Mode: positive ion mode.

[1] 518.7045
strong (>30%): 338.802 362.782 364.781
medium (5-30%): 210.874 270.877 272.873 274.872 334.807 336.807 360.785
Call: Likely inorganic or metal-containing ion. Eluted at 51 s.

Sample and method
Sample origin: Escherichia coli
Instrument: Q Exactive
Run details: material: culture extract; strain: Nissle; method: chelomics with zinc; treatment: domoic acid
Project: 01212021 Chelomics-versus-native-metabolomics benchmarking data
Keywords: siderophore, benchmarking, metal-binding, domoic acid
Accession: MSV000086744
